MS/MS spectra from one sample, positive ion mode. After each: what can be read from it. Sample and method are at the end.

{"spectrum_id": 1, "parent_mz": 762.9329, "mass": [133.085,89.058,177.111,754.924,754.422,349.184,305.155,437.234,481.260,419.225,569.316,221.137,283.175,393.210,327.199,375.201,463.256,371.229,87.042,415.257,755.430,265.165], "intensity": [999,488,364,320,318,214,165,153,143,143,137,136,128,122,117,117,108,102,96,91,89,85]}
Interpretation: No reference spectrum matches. No formula scored well. By mass alone: 89.058 C4H9O2+, 87.042 C4H7O2+. Possible markers: 89.058 (polyethylene glycol unit). Observed at 4.0 min.

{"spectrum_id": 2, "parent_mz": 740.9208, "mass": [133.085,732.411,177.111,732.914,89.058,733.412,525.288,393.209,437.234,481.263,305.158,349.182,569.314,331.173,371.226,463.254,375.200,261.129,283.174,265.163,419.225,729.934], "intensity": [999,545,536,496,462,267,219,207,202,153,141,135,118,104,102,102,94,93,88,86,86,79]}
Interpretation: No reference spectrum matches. No formula scored well. By mass alone: 89.058 C4H9O2+. Possible markers: 89.058 (polyethylene glycol unit). Observed at 4.0 min.

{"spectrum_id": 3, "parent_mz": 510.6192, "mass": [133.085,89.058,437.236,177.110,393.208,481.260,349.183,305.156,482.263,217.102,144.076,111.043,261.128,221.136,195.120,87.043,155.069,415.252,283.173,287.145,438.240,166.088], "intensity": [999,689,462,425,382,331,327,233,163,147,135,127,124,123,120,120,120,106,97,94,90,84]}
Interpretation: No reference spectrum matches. No formula scored well. By mass alone: 89.058 C4H9O2+, 87.043 C4H7O2+. Possible markers: 89.058 (polyethylene glycol unit). Observed at 4.1 min.

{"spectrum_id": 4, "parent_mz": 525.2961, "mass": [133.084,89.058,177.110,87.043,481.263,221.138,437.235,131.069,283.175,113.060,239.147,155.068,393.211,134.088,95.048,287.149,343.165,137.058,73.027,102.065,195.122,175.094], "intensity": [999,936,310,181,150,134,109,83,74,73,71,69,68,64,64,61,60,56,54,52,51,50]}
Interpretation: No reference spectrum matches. No formula scored well. By mass alone: 113.060 C6H9O2+, 89.058 C4H9O2+, 87.043 C4H7O2+, 73.027 C3H5O2+. Possible markers: 89.058 (polyethylene glycol unit). Observed at 4.1 min.

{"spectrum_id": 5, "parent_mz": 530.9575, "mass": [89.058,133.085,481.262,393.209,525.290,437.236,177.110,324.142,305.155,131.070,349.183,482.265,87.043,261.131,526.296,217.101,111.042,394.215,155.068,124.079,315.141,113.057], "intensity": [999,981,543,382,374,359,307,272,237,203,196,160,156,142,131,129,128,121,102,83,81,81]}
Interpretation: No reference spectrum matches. No formula scored well. By mass alone: 131.070 C6H11O3+, 89.058 C4H9O2+, 87.043 C4H7O2+. Possible markers: 89.058 (polyethylene glycol unit). Observed at 4.1 min.

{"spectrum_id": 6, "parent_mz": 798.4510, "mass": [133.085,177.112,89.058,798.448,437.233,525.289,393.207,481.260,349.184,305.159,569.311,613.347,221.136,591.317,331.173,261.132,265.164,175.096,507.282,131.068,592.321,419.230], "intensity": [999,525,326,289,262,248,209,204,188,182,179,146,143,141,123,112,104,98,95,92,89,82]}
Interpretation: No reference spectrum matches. No formula scored well. By mass alone: 89.058 C4H9O2+. Possible markers: 89.058 (polyethylene glycol unit). Observed at 4.1 min.

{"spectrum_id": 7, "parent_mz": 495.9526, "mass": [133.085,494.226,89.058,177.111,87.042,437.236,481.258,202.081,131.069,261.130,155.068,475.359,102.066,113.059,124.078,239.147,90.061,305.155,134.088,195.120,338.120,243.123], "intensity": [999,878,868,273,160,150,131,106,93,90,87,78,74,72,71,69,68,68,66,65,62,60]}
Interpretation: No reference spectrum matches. No formula scored well. By mass alone: 89.058 C4H9O2+, 87.042 C4H7O2+. Possible markers: 89.058 (polyethylene glycol unit). Observed at 4.1 min.

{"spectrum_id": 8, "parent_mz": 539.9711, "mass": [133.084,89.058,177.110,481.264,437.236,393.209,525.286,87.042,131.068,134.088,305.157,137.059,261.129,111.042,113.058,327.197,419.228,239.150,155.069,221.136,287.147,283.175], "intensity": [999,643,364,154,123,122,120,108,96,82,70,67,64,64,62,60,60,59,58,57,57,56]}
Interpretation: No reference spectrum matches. No formula scored well. By mass alone: 137.059 C8H9O2+, 89.058 C4H9O2+, 87.042 C4H7O2+. Possible markers: 89.058 (polyethylene glycol unit). Observed at 4.1 min.

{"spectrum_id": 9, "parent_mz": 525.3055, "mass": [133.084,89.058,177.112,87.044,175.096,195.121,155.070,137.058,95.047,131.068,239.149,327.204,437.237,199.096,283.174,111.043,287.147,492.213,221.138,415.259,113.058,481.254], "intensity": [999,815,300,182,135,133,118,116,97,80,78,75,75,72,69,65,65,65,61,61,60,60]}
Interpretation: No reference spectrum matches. No formula scored well. By mass alone: 89.058 C4H9O2+, 87.044 C4H7O2+. Possible markers: 89.058 (polyethylene glycol unit). Observed at 4.1 min.

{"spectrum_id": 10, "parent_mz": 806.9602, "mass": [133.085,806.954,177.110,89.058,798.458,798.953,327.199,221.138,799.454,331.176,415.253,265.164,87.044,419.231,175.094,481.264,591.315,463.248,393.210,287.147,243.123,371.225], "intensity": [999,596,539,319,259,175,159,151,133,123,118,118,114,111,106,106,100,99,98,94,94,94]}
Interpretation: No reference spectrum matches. No formula scored well. By mass alone: 89.058 C4H9O2+, 87.044 C4H7O2+. Possible markers: 89.058 (polyethylene glycol unit). Observed at 4.1 min.

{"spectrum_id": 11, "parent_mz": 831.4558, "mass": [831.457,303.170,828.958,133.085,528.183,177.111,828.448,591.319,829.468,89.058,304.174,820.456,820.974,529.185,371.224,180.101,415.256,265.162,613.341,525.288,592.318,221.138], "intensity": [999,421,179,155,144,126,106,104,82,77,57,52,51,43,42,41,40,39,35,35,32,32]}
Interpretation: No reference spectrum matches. No formula scored well. By mass alone: 133.085 C6H13O3+, 89.058 C4H9O2+. Possible markers: 133.085 (polyethylene glycol unit), 89.058 (polyethylene glycol unit). Observed at 4.1 min.

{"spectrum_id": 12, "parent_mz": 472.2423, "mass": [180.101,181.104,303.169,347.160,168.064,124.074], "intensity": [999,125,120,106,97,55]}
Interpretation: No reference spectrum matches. Formula candidates: C25H34N3O6+ (score 0.23, explains 91%). Observed at 4.1 min.

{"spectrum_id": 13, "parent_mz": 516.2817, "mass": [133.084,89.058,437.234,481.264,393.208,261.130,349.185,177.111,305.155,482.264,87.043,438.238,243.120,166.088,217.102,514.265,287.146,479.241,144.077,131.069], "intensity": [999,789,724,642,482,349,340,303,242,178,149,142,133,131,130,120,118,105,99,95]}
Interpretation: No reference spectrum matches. No formula scored well. By mass alone: 89.058 C4H9O2+, 87.043 C4H7O2+. Possible markers: 89.058 (polyethylene glycol unit). Observed at 4.1 min.

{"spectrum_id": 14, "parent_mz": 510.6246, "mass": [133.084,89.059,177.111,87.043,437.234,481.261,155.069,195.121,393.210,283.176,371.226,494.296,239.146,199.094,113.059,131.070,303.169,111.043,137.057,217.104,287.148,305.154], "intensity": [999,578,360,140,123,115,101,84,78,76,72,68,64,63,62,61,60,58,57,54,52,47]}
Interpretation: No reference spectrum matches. No formula scored well. By mass alone: 155.069 C8H11O3+, 89.059 C4H9O2+, 87.043 C4H7O2+. Possible markers: 89.059 (polyethylene glycol unit). Observed at 4.1 min.

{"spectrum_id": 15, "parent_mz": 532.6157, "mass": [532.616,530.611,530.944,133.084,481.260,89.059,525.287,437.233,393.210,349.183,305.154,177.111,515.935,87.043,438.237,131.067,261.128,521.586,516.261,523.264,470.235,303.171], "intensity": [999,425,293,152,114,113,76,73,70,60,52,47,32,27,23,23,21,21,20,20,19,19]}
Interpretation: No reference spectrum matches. No formula scored well. By mass alone: 89.059 C4H9O2+, 87.043 C4H7O2+. Possible markers: 89.059 (polyethylene glycol unit). Observed at 4.1 min.

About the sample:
Species: Homo sapiens
Acquired on: maXis
Preparation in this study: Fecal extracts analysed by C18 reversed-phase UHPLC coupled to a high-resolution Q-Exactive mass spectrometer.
Material: feces
Clinical group: ulcerative colitis
Study: IBD Severity Part 2 Human Samples
